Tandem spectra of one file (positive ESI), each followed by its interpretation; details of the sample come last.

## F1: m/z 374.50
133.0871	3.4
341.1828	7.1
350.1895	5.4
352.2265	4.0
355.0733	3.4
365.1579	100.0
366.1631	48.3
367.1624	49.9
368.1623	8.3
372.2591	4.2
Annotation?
Likely siloxane background ion. A better scan would help confirm this. Observed at 419 s.

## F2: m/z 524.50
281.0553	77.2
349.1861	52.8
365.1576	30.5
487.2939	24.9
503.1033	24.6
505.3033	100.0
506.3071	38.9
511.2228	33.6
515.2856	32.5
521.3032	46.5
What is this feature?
Likely siloxane background ion. A better scan would help confirm this. Observed at 419 s.

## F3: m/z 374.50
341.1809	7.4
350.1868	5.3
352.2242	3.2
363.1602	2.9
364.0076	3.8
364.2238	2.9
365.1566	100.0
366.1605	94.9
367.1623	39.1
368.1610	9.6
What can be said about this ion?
Likely siloxane background ion. A better scan would help confirm this. Observed at 420 s.

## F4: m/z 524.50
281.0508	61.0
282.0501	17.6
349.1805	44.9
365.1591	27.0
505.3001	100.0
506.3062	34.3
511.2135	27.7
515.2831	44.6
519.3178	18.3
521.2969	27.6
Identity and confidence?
Likely siloxane background ion. A better scan would help confirm this. Observed at 420 s.

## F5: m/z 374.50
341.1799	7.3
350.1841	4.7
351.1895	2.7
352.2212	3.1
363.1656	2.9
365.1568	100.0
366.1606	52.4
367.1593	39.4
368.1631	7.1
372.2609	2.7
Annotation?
Likely siloxane background ion. A better scan would help confirm this. Observed at 420 s.

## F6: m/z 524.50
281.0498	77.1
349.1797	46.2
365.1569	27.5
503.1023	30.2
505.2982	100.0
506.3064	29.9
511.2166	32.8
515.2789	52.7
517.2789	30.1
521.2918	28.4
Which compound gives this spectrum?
Likely siloxane background ion. A better scan would help confirm this. Observed at 421 s.

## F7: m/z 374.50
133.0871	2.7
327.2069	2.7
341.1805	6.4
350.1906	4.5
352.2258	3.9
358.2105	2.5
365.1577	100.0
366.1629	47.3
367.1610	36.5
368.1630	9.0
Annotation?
Likely siloxane background ion. A better scan would help confirm this. Observed at 421 s.

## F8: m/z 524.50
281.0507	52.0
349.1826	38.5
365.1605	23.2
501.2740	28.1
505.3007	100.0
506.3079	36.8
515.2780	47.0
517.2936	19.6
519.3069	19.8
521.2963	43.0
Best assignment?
Likely siloxane background ion. A better scan would help confirm this. Observed at 421 s.

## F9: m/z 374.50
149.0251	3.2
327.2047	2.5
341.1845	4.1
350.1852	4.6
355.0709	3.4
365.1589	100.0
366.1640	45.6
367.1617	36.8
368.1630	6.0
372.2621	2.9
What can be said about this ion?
Likely siloxane background ion. A better scan would help confirm this. Observed at 422 s.

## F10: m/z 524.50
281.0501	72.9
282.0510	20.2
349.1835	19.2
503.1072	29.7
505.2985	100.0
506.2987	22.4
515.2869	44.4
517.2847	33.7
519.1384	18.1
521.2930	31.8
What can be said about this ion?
Likely siloxane background ion. A better scan would help confirm this. Observed at 422 s.

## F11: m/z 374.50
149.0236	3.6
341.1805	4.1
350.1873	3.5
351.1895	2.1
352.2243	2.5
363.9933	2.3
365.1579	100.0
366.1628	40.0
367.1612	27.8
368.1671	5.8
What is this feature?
Likely siloxane background ion. A better scan would help confirm this. Observed at 423 s.

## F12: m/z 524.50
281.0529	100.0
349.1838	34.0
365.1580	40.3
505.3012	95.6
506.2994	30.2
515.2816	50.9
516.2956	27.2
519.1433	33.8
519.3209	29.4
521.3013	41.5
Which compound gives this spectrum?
Likely siloxane background ion. A better scan would help confirm this. Observed at 423 s.

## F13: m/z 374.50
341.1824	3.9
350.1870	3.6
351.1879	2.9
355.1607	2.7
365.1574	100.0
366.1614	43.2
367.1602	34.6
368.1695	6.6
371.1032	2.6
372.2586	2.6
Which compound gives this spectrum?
Likely siloxane background ion. A better scan would help confirm this. Observed at 423 s.

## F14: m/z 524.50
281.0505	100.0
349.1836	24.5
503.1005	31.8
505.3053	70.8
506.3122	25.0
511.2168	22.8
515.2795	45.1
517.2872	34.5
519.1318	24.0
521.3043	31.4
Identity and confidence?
Likely siloxane background ion. A better scan would help confirm this. Observed at 423 s.

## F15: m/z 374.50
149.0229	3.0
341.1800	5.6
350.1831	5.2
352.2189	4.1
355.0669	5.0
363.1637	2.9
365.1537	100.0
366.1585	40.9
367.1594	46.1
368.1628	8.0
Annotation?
Likely siloxane background ion. A better scan would help confirm this. Observed at 424 s.

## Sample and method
Source: Homo sapiens
Instrument: TripleTOF 5600+
Study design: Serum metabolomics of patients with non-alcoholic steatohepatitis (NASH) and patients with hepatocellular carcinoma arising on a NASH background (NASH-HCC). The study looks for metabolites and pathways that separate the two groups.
Run details: method: SWATH positive mode; clinical group: NASH without carcinoma; material: serum
Title: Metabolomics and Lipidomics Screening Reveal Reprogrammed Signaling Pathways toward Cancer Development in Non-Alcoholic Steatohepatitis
Keywords: NASH, HCC, Cancer, Metabolomics
